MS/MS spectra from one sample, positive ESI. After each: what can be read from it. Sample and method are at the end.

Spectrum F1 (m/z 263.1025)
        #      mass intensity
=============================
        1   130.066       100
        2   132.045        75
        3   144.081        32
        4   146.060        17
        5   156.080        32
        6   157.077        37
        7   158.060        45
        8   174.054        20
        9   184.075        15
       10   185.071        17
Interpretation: Tentative formulas, best first: C13H15N2O4+ (score 0.67, explains 83%). The first would be C13H14N2O4 as [M+H]+. Under C13H15N2O4+: peaks explained: 185.071 C11H9N2O+, 184.075 C12H10NO+, 174.054 C10H8NO2+, 158.060 C10H8NO+, 157.077 C10H9N2+, 156.080 C11H10N+, 146.060 C9H8NO+, 144.081 C10H10N+, 132.045 C8H6NO+, 130.066 C9H8N+. Eluted at 2.2 min.

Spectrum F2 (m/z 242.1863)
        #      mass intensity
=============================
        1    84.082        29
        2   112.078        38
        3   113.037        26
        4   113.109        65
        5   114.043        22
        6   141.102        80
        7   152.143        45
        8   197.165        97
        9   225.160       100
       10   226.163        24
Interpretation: Ion C12H24N3O2+, likely [M+H]+ of C12H23N3O2; structure open. A better scan would help confirm this. (p = 0.80). Eluted at 0.6 min.
Structure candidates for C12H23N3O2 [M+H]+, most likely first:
- 3-(4-aminobutyl)-6-(2-methylpropyl)piperazine-2,5-dione, CC(C)CC1NC(=O)C(CCCCN)NC1=O: 0.24
- 3-(4-aminobutyl)-6-[(2S)-butan-2-yl]piperazine-2,5-dione, CCC(C)C1NC(=O)C(CCCCN)NC1=O (in silico): 0.07
- none of these: 0.69
Fragment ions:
- m/z 225.160 C12H21N2O2+ loss of NH3
- m/z 197.165 C11H21N2O+ loss of CH3NO
- m/z 152.143 C10H18N+ loss of C2H6N2O2
- m/z 141.102 C7H13N2O+ loss of C5H11NO

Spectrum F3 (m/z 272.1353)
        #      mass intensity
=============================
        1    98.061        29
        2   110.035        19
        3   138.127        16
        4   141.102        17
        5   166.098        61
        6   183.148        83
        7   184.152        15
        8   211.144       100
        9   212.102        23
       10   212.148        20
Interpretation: Low-mass fragments fit 138.127 C9H16N+. Eluted at 0.8 min.

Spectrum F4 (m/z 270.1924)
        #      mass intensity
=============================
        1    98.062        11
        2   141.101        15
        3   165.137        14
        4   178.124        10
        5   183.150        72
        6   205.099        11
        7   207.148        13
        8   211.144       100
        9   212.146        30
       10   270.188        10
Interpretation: Tentatively cyclo(L-Leu-Arg), CC(C)CC1NC(=O)C(CCCNC(=N)N)NC1=O or a related isomer (C12H23N5O2, [M+H]+). Eluted at 1.0 min.

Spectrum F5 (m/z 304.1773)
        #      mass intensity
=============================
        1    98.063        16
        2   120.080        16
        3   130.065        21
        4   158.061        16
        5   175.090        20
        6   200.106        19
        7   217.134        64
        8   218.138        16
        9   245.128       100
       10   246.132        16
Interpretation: [M+H]+ of C15H21N5O2; probably N=C(N)NCCCC1NC(=O)C(Cc2ccccc2)NC1=O or a near isomer. Class: Carboxylic acids and derivatives. (p = 0.71). Eluted at 0.8 min.
Structure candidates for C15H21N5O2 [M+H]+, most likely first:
- N=C(N)NCCCC1NC(=O)C(Cc2ccccc2)NC1=O: 0.71
- none of these: 0.29
Fragment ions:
- m/z 245.128 C14H17N2O2+ loss of CH5N3
- m/z 217.134 C13H17N2O+ loss of C2H5N3O
- m/z 200.106 C11H12N4+•
- m/z 130.065 C9H8N+ loss of C6H14N4O2
- m/z 120.080 C8H10N+ loss of C7H12N4O2

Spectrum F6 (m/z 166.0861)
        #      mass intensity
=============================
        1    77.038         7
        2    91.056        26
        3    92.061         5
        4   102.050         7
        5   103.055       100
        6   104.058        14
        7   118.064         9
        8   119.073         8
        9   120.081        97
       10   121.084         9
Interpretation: Ion formula C9H12NO2+; adduct and structure open. A better scan would help confirm this. Eluted at 0.7 min.

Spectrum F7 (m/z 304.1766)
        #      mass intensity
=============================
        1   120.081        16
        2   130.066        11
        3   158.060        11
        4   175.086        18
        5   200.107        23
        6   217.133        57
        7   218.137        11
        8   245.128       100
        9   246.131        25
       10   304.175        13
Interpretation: [M+H]+ of C15H21N5O2; probably N=C(N)NCCCC1NC(=O)C(Cc2ccccc2)NC1=O or a near isomer. Class: Carboxylic acids and derivatives. (p = 0.78). Eluted at 0.8 min.
Structure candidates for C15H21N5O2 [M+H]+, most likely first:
- N=C(N)NCCCC1NC(=O)C(Cc2ccccc2)NC1=O: 0.78
- none of these: 0.22
Fragment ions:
- m/z 304.175 precursor
- m/z 245.128 C14H17N2O2+ loss of CH5N3
- m/z 217.133 C13H17N2O+ loss of C2H5N3O
- m/z 200.107 C13H14NO+ loss of C2H8N4O
- m/z 175.086 C10H11N2O+ loss of C5H11N3O
- m/z 158.060 C10H8NO+ loss of C5H14N4O
- m/z 130.066 C9H8N+ loss of C6H14N4O2
- m/z 120.081 C8H10N+ loss of C7H12N4O2

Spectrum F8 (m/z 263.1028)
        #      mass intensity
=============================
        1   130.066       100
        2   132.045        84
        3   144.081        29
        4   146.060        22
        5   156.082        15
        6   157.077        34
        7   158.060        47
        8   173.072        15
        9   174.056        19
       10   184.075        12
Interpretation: Best ion formula, uncertain: C13H15N2O4+. A better scan would help confirm this. (p = 0.73). Eluted at 1.6 min.
Structure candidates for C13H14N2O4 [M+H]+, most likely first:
- CC(=O)N1C(C(=O)O)CC2(O)c3ccccc3NC12: 0.21
- none of these: 0.79
Fragment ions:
- m/z 184.075 C12H10NO+ loss of CH5NO3
- m/z 174.056 C10H8NO2+ loss of C3H7NO2
- m/z 173.072 C10H9N2O+ loss of C3H6O3
- m/z 158.060 C10H8NO+ loss of C3H7NO3
- m/z 146.060 C9H8NO+ loss of C4H7NO3
- m/z 144.081 C10H10N+ loss of C3H5NO4
- m/z 132.045 C8H6NO+ loss of C5H9NO3
- m/z 130.066 C9H8N+ loss of C4H7NO4

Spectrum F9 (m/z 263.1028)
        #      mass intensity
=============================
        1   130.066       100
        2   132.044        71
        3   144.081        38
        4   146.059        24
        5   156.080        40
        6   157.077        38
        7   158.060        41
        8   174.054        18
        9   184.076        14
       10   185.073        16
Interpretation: Tentative formulas, best first: C13H15N2O4+ (score 0.89, explains 86%). The first would be C13H14N2O4 as [M+H]+. Under C13H15N2O4+: main product ions: 184.076 C12H10NO+, 174.054 C10H8NO2+, 158.060 C10H8NO+, 156.080 C11H10N+, 146.059 C9H8NO+, 144.081 C10H10N+, 132.044 C8H6NO+, 130.066 C9H8N+. Eluted at 2.3 min.

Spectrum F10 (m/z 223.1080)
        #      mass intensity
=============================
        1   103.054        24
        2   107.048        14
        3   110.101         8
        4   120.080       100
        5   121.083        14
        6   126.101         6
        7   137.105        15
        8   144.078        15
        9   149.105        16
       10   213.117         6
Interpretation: Best ion formula, uncertain: C11H15N2O3+. Class: Carboxylic acids and derivatives. (p = 0.55). Eluted at 0.9 min.
Fragment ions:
- m/z 120.080 C8H10N+ loss of C3H5NO3
- m/z 107.048 C7H7O+ loss of C4H8N2O2
- m/z 103.054 C8H7+ loss of C3H8N2O3

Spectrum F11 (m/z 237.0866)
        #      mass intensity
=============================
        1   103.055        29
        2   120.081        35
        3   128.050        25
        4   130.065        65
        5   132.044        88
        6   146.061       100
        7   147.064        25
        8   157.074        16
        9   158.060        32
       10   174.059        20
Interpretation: Ion C11H13N2O4+, likely [M+H]+ of C11H12N2O4; structure open. A better scan would help confirm this. (p = 0.72). Eluted at 1.7 min.
Structure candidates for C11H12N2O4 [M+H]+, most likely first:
- 3-(3-hydroxy-2-oxo-2,3-dihydro-1H-indol-3-yl)-alanine, NC(CC1(O)C(=O)Nc2ccccc21)C(=O)O: 0.17
- 1-hydroperoxy-tryptophan, NC(Cc1cn(OO)c2ccccc12)C(=O)O: 0.03
- none of these: 0.80
Fragment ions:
- m/z 158.060 C10H8NO+ loss of CH5NO3
- m/z 132.044 C8H6NO+ loss of C3H7NO3
- m/z 130.065 C9H8N+ loss of C2H5NO4
- m/z 128.050 C9H6N+ loss of C2H7NO4
- m/z 120.081 C8H10N+ loss of C3H3NO4

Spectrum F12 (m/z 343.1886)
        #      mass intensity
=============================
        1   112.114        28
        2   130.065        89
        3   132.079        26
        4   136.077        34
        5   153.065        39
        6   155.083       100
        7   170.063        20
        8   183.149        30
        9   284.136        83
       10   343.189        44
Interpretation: Best ion formula, uncertain: C17H23N6O2+. A better scan would help confirm this. Eluted at 1.0 min.

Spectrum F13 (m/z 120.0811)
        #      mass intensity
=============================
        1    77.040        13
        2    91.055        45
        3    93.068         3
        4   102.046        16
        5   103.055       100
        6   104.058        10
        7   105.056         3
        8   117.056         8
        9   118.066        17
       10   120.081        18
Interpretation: Ion formula C8H10N+; adduct and structure open. A better scan would help confirm this. Eluted at 0.4 min.

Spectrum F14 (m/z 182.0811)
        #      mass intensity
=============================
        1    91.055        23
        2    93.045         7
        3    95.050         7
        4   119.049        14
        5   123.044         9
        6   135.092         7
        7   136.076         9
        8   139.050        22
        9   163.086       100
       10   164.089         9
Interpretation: Ion formula C9H12NO3+; adduct and structure open. Eluted at 0.4 min.

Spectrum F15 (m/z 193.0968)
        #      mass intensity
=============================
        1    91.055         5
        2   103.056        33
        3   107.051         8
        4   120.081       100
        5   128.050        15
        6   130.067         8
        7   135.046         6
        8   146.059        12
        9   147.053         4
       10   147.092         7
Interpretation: Ion formula C10H13N2O2+; adduct and structure open. A better scan would help confirm this. (p = 0.95). Eluted at 0.7 min.
Fragment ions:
- m/z 147.092 C9H11N2+ loss of CH2O2
- m/z 146.059 C9H8NO+ loss of CH5NO
- m/z 128.050 C9H6N+ loss of CH7NO2
- m/z 120.081 C8H10N+ loss of C2H3NO2
- m/z 91.055 C7H7+ loss of C3H6N2O2

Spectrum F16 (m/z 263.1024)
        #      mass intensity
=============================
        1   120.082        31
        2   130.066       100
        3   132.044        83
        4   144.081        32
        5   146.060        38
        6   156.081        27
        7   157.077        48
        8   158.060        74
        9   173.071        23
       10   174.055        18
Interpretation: Low-mass fragments fit 156.081 C11H10N+. Eluted at 2.2 min.

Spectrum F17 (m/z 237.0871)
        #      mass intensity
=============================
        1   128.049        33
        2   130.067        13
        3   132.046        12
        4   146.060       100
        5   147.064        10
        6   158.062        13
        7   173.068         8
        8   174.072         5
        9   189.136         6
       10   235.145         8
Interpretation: Best ion formula, uncertain: C11H13N2O4+. A better scan would help confirm this. (p = 0.83). Eluted at 0.7 min.
Fragment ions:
- m/z 146.060 C9H8NO+ loss of C2H5NO3
- m/z 128.049 C9H6N+ loss of C2H7NO4

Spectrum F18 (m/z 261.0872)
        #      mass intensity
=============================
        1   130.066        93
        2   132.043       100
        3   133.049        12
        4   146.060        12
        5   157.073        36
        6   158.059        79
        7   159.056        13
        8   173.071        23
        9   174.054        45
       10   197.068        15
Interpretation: Best ion formula, uncertain: C13H13N2O4+. (p = 0.52). Eluted at 1.4 min.
Fragment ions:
- m/z 197.068 C9H11NO4+•
- m/z 174.054 C10H8NO2+ loss of C3H5NO2
- m/z 173.071 C10H9N2O+ loss of C3H4O3
- m/z 159.056 C9H7N2O+ loss of C4H6O3
- m/z 158.059 C10H8NO+ loss of C3H5NO3
- m/z 146.060 C9H8NO+ loss of C4H5NO3
- m/z 132.043 C8H6NO+ loss of C5H7NO3
- m/z 130.066 C9H8N+ loss of C4H5NO4

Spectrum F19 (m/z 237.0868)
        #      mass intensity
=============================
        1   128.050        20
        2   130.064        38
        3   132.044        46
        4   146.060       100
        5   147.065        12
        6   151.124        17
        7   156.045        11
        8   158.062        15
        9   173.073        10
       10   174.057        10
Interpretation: Best ion formula, uncertain: C11H13N2O4+. A better scan would help confirm this. (p = 0.76). Eluted at 1.2 min.
Structure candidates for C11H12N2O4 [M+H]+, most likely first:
- 3-(3-hydroxy-2-oxo-2,3-dihydro-1H-indol-3-yl)-alanine, NC(CC1(O)C(=O)Nc2ccccc21)C(=O)O: 0.15
- Formylkynurenine, NC(CC(=O)c1ccccc1NC=O)C(=O)O: 0.06
- none of these: 0.79
Fragment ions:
- m/z 156.045 C10H6NO+ loss of CH7NO3
- m/z 146.060 C9H8NO+ loss of C2H5NO3
- m/z 132.044 C8H6NO+ loss of C3H7NO3
- m/z 130.064 C9H8N+ loss of C2H5NO4

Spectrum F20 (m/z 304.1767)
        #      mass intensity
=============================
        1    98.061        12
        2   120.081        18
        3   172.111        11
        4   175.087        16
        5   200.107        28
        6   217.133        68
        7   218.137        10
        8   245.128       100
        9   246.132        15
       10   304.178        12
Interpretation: [M+H]+ of C15H21N5O2; probably N=C(N)NCCCC1NC(=O)C(Cc2ccccc2)NC1=O or a near isomer. Class: Carboxylic acids and derivatives. (p = 0.73). Eluted at 0.8 min.
Structure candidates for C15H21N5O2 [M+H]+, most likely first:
- N=C(N)NCCCC1NC(=O)C(Cc2ccccc2)NC1=O: 0.73
- none of these: 0.27
Fragment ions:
- m/z 304.178 precursor
- m/z 245.128 C14H17N2O2+ loss of CH5N3
- m/z 217.133 C13H17N2O+ loss of C2H5N3O
- m/z 200.107 C13H14NO+ loss of C2H8N4O
- m/z 175.087 C10H11N2O+ loss of C5H11N3O
- m/z 172.111 C12H14N+ loss of C3H8N4O2
- m/z 120.081 C8H10N+ loss of C7H12N4O2

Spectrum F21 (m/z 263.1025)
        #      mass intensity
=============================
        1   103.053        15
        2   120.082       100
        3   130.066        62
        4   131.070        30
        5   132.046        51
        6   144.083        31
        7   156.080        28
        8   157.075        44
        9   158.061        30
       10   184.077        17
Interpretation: Low-mass fragments fit 157.075 C10H9N2+, 156.080 C11H10N+, 130.066 C9H8N+. Eluted at 2.2 min.

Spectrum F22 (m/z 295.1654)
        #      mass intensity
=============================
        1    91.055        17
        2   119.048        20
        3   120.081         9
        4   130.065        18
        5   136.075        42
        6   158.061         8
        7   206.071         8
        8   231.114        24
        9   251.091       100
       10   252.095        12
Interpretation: Best ion formula, uncertain: C15H23N2O4+. Eluted at 1.7 min.

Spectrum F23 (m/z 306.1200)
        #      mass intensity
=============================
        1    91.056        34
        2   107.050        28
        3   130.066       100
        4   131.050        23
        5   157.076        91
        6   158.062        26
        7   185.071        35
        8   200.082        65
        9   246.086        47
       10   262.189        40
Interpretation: Unknown. Eluted at 0.9 min.

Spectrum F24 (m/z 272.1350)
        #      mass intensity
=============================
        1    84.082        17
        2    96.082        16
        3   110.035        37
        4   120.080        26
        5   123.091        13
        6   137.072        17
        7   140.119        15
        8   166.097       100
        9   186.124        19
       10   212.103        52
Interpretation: Best ion formula, uncertain: C10H18N5O4+. (p = 0.69). Eluted at 0.4 min.
Fragment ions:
- m/z 212.103 C9H14N3O3+ loss of CH4N2O
- m/z 186.124 C8H16N3O2+ loss of C2H2N2O2
- m/z 166.097 C8H12N3O+ loss of C2H6N2O3
- m/z 137.072 C7H9N2O+ loss of C3H9N3O3
- m/z 123.091 C7H11N2+ loss of C3H7N3O4
- m/z 120.080 C8H10N+ loss of C2H8N4O4
- m/z 110.035 C4H4N3O+ loss of C6H14N2O3

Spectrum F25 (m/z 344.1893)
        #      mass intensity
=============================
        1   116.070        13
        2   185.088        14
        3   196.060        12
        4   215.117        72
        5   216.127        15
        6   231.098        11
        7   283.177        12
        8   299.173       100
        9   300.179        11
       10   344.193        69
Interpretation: Low-mass fragments fit 116.070 C5H10NO2+. Eluted at 0.7 min.

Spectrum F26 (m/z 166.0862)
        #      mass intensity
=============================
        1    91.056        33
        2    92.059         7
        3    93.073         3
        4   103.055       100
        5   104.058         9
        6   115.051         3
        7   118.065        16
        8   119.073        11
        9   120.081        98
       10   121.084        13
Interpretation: Likely Phenylalanine, NC(Cc1ccccc1)C(=O)O (C9H11NO2, [M+H]+). Class: Carboxylic acids and derivatives. A better scan would help confirm this. (p = 0.89). Eluted at 0.6 min.
Structure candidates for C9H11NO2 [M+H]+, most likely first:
- Phenylalanine, NC(Cc1ccccc1)C(=O)O: 0.89
- none of these: 0.11
Fragment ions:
- m/z 120.081 C8H10N+ phenylalanine immonium
- m/z 119.073 C8H9N+•
- m/z 118.065 C8H8N+ loss of CH4O2
- m/z 103.055 C8H7+ loss of CH5NO2

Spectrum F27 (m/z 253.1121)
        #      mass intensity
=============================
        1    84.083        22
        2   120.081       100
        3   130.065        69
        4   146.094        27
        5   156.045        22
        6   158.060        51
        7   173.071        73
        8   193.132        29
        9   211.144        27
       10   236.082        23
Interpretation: Tentative formulas, best first: C11H17N4OS+ (score 0.47, explains 54%). Low-mass fragments fit 130.065 C9H8N+, 120.081 C8H10N+. Eluted at 0.7 min.

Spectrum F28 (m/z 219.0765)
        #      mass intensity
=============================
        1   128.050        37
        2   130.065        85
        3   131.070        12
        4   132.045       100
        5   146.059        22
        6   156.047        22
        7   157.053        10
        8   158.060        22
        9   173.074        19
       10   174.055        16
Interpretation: Ion C11H11N2O3+, likely [M+H]+ of C11H10N2O3; structure open. (p = 0.89). Eluted at 1.6 min.
Fragment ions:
- m/z 174.055 C10H8NO2+ loss of CH3NO
- m/z 158.060 C10H8NO+ loss of CH3NO2
- m/z 132.045 C8H6NO+ loss of C3H5NO2
- m/z 130.065 C9H8N+ loss of C2H3NO3
- m/z 128.050 C9H6N+ loss of C2H5NO3

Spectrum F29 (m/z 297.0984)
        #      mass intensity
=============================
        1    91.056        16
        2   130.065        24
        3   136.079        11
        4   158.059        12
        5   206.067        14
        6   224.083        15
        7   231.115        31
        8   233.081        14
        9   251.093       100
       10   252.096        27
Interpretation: Mass differences fit CH2O2 to 251.093, CH2O2 + H2O to 233.081. Low-mass fragments fit 130.065 C9H8N+. Eluted at 1.7 min.

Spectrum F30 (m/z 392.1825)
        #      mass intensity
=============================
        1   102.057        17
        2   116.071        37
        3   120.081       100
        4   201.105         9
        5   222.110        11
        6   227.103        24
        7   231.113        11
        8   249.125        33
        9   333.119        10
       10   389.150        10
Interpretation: Low-mass fragments fit 120.081 C8H10N+, 116.071 C5H10NO2+. Eluted at 2.2 min.

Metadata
Species: Mus musculus
Instrument: impact
Health: healthy
Extract: methanol-water (1:1)
Method: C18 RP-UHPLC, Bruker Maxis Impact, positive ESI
Material: caecum tissue
Dataset: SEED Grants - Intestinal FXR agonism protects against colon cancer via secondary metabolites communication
Tags: SEED Grants, Mouse, GNPS, Metabolomics
Repository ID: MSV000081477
